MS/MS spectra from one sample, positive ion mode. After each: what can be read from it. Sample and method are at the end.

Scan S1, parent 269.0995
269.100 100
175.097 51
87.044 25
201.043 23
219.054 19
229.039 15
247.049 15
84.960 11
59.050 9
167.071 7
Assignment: C11H18NaO6+; most likely C11H18O6 as [M+Na]+. No structure assigned. A better scan would help confirm this. Estimated probability 0.71. It comes off at 0.7 min.
Assigned peaks: 59.050 = C3H7O+ | 87.044 = C4H7O2+ | 167.071 = C9H11O3+ | 175.097 = C8H15O4+ loss of C3H3NaO2 | 269.100 = C11H18NaO6+ (precursor)

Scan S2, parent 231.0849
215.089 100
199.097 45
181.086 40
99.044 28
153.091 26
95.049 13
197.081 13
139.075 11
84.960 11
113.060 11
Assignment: Best ion formula, uncertain: C10H15O6+. This spectrum alone may not be enough to confirm it. It comes off at 0.7 min.

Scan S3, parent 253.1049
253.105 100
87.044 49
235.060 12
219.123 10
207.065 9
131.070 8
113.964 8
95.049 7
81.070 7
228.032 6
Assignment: Best ion formula, uncertain: C11H18NaO5+. Estimated probability 0.61. It comes off at 0.7 min.
Assigned peaks: 81.070 = C6H9+ | 87.044 = C4H7O2+ | 95.049 = C6H7O+ | 131.070 = C6H11O3+ | 253.105 = C11H18NaO5+ (precursor)
Possible structures for C11H18O5 [M+Na]+ (probability): 2-[2-(2-prop-2-ynoxyethoxy)ethoxy]ethyl acetate, C#CCOCCOCCOCCOC(C)=O 16% | something else 84%

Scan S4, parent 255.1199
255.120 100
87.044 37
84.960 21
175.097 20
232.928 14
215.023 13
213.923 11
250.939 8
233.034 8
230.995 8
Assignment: Best ion formula, uncertain: C11H20NaO5+. A better scan would help confirm this. It comes off at 0.7 min.

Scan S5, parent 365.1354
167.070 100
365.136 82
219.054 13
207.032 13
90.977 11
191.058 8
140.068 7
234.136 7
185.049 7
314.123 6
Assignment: Best ion formula, uncertain: C20H22NaO5+. Another ion of the same compound would help confirm this. Estimated probability 0.84. It comes off at 0.7 min.
Assigned peaks: 167.070 = C9H11O3+ | 365.136 = C20H22NaO5+ (precursor)

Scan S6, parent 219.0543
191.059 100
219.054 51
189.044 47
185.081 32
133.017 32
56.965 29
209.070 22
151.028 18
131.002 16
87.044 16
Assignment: Reads as calcium adduct ion (CaC7H15O5+). A better scan would help confirm this. Estimated probability 0.95. It comes off at 0.7 min.

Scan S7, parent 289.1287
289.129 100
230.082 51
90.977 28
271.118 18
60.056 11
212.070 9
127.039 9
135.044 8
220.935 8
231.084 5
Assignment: C14H17N4O3+; most likely C14H16N4O3 as [M+H]+. No structure assigned. A better scan would help confirm this. Estimated probability 0.70. It comes off at 0.7 min.
Assigned peaks: 127.039 = C6H7O3+ | 135.044 = C8H7O2+ | 212.070 = C13H10NO2+ loss of CH7N3O | 230.082 = C13H12NO3+ loss of CH5N3 | 271.118 = C14H15N4O2+ loss of H2O | 289.129 = C14H17N4O3+ (precursor)
Possible structures for C14H16N4O3 [M+H]+ (probability): Piromidic acid, CCn1cc(C(=O)O)c(=O)c2cnc(N3CCCC3)nc21 22% | something else 78%

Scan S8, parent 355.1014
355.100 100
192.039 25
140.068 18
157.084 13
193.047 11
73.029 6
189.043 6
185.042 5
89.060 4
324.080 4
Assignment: C14H20NaO9+; most likely C14H20O9 as [M+Na]+. No structure assigned. A better scan would help confirm this. Estimated probability 0.76. It comes off at 0.7 min.
Assigned peaks: 73.029 = C3H5O2+ | 89.060 = C4H9O2+ | 157.084 = C6H14NaO3+ | 185.042 = C6H10NaO5+ | 192.039 = C8H9NaO4+• | 193.047 = C8H10NaO4+ | 324.080 = C13H17NaO8+• | 355.100 = C14H20NaO9+ (precursor)
Possible structures for C14H20O9 [M+Na]+ (probability): Leonuriside A, COc1cc(O)cc(OC)c1OC1OC(CO)C(O)C(O)C1O 23% | Koaburaside, COc1cc(OC2OC(CO)C(O)C(O)C2O)cc(OC)c1O 11% | something else 66%

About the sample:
Organism: Homo sapiens
Acquired on: Q Exactive
Time: day 3
Material: arm skin swab
Extract: ethanol-water (9:1)
Method: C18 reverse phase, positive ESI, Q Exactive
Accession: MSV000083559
